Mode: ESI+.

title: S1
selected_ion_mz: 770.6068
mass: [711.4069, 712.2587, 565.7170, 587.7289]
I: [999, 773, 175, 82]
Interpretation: The ion is C42H86NNaO7P+. A better scan would help confirm this. Much of the strong signal is not assigned to this ion. RT = 1377 s

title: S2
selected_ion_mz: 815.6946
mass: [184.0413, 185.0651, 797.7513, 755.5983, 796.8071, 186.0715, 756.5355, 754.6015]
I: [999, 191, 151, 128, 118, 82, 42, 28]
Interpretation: Tentatively the lipid SM 42:2;O2 (C47H93N2O6P, [M+H]+). What was isolated is the M+2 isotope of that ion. RT = 1401 s

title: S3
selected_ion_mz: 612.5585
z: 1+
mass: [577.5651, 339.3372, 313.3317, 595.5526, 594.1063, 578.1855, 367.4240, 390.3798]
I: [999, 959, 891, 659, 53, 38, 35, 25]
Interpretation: The ion is C37H74NO5+. A better scan would help confirm this. RT = 1404 s

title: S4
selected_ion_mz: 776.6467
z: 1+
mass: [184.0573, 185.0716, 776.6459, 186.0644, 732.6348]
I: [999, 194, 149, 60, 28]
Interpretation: Tentative composition C44H89NO7P+. What was isolated is the M+2 isotope of that ion. RT = 1390 s

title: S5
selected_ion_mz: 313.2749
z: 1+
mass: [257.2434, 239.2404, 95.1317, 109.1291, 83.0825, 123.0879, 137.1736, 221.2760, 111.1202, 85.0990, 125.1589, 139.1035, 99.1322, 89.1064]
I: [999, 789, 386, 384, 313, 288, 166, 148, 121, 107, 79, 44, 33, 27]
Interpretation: The ion is C19H37O3+. A better scan would help confirm this. Much of the strong signal is not assigned to this ion. RT = 1404 s

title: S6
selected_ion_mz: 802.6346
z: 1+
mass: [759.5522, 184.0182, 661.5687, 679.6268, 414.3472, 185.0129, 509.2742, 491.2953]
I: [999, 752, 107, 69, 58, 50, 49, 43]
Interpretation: Tentative composition C45H89NO8P+. A better scan would help confirm this. Much of the strong signal is not assigned to this ion. RT = 1379 s

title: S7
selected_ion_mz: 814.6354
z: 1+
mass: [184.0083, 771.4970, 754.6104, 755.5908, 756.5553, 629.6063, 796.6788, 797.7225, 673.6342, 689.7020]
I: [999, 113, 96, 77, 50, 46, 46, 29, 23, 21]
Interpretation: Tentative composition C46H89NO8P+. RT = 1367 s

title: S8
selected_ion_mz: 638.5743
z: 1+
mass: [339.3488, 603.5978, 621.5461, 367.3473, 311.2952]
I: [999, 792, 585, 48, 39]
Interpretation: Tentative composition C39H76NO5+. RT = 1409 s

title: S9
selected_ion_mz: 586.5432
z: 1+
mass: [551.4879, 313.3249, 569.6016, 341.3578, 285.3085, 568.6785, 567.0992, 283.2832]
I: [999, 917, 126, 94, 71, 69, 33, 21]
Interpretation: Tentative composition C35H72NO5+. Much of the strong signal is not assigned to this ion. RT = 1402 s

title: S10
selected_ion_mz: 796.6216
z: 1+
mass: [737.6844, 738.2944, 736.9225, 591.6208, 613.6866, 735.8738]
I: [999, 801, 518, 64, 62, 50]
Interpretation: Tentative composition C44H88NNaO7P+. A better scan would help confirm this. Much of the strong signal is not assigned to this ion. RT = 1380 s

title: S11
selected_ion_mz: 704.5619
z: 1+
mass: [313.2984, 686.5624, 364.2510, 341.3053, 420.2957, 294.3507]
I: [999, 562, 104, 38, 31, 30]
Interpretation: Tentative composition C39H79NO7P+. Likely class: Glycerophospholipids. RT = 1385 s

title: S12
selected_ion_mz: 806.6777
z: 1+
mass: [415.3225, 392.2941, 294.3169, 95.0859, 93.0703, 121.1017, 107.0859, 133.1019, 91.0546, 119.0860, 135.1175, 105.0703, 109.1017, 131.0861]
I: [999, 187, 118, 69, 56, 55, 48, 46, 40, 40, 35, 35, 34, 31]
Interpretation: Small ions: 121.1017 C9H13+, 95.0859 C7H11+, 93.0703 C7H9+. RT = 1380 s

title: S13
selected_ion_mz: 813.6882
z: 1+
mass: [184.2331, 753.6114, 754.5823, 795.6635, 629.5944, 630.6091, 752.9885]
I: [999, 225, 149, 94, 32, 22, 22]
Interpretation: The ion is C47H94N2O6P+. A better scan would help confirm this. Much of the strong signal is not assigned to this ion. RT = 1399 s

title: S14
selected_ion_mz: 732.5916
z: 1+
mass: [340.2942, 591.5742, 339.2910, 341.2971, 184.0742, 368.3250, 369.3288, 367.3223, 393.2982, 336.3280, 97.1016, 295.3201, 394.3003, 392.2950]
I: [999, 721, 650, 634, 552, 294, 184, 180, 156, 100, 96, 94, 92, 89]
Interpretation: Tentative composition C41H83NO7P+. RT = 1395 s

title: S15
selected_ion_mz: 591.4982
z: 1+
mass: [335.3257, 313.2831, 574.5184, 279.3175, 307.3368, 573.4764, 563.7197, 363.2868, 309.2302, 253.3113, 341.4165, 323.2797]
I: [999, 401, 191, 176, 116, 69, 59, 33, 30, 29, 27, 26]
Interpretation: Tentative composition C35H68NaO5+. Another ion of the same compound would help confirm this. RT = 1403 s

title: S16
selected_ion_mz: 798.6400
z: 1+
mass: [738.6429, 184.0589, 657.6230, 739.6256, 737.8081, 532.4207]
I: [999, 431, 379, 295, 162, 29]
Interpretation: Tentative composition C46H89NO7P+. RT = 1377 s

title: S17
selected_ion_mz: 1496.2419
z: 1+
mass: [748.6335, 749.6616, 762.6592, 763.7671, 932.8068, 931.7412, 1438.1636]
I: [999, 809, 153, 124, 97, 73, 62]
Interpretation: Tentative composition C84H173N2O14P2+. Another ion of the same compound would help confirm this. Much of the strong signal is not assigned to this ion. RT = 1381 s

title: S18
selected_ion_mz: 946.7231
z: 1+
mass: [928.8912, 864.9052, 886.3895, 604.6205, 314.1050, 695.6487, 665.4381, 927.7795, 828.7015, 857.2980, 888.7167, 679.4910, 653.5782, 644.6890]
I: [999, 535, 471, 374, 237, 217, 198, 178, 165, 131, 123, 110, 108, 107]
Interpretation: Tentative composition C52H100NO13+. A better scan would help confirm this. RT = 1396 s

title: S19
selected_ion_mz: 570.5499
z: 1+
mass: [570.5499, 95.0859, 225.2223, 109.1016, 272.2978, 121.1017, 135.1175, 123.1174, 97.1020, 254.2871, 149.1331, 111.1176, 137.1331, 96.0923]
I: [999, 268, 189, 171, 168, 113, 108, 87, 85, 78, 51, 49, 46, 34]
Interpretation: Small ions: 121.1017 C9H13+, 109.1016 C8H13+, 95.0859 C7H11+. RT = 1369 s

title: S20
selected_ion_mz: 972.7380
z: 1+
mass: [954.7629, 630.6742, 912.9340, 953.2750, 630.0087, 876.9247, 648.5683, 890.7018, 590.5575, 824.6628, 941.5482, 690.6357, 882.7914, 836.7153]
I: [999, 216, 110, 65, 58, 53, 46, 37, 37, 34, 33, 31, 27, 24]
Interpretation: Tentative composition C54H102NO13+. A better scan would help confirm this. RT = 1392 s

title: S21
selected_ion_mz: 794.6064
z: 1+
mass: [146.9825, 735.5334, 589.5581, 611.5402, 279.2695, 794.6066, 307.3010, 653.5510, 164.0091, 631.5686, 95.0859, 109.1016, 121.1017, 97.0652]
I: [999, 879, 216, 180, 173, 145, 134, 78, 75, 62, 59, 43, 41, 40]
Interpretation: Losses from the precursor: C3H9N to 735.5334. Tentatively the lipid PC O-36:2 (C44H86NO7P, [M+Na]+). RT = 1371 s

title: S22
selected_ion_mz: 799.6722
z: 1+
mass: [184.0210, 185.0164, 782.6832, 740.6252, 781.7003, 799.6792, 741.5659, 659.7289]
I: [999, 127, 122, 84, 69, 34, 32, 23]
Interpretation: Tentative composition C46H92N2O6P+. A better scan would help confirm this. Much of the strong signal is not assigned to this ion. RT = 1371 s

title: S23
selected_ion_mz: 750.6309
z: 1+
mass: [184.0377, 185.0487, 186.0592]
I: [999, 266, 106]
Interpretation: Tentative composition C42H87NO7P+. What was isolated is the M+2 isotope of that ion. RT = 1378 s

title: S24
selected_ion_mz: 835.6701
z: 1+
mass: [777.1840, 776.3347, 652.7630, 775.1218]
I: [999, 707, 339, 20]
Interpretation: Tentative composition C47H93N2NaO6P+. A better scan would help confirm this. Much of the strong signal is not assigned to this ion. RT = 1400 s

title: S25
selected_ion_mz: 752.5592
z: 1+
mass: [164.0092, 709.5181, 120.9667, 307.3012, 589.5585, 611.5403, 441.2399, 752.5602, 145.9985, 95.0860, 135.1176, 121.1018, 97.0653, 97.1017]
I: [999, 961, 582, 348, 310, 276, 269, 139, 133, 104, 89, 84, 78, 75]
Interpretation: Losses from the precursor: C2H8NO4P to 611.5403. C41H80NNaO7P+; most likely C41H80NO7P as [M+Na]+. No structure assigned. A better scan would help confirm this. RT = 1394 s

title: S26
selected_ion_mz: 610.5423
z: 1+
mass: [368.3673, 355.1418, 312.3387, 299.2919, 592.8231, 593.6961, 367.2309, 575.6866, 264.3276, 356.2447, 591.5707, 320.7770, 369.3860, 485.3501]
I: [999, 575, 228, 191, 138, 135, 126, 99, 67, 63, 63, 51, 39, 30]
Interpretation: The ion is C37H72NO5+. A better scan would help confirm this. RT = 1379 s

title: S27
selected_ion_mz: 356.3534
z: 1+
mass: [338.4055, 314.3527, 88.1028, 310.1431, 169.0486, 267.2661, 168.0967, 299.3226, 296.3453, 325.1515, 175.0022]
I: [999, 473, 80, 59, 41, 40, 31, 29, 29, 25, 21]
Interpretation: Tentative composition C22H46NO2+. Much of the strong signal is not assigned to this ion. RT = 1388 s

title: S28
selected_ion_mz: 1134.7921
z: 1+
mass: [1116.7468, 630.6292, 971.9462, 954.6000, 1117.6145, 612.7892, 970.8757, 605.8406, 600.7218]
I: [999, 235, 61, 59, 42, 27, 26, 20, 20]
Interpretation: Tentative composition C60H112NO18+. RT = 1373 s

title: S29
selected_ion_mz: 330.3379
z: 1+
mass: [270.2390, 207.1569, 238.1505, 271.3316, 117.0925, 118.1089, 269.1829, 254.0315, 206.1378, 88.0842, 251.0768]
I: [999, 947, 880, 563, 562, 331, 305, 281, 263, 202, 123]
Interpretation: C20H44NO2+; most likely C20H40O2 as [M+NH4]+. No structure assigned. Much of the strong signal is not assigned to this ion. RT = 1393 s

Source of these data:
Species: Homo sapiens
Mass spectrometer: LTQ Orbitrap Velos
Study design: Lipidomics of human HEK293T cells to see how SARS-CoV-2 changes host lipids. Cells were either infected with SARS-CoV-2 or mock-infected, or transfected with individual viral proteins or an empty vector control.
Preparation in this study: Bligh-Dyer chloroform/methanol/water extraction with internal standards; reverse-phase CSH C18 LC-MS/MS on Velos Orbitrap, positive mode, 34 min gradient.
Time: 48 h
Material: cells
Strain: HEK293T
Treatment: viral protein NSP7 plasmid
Study: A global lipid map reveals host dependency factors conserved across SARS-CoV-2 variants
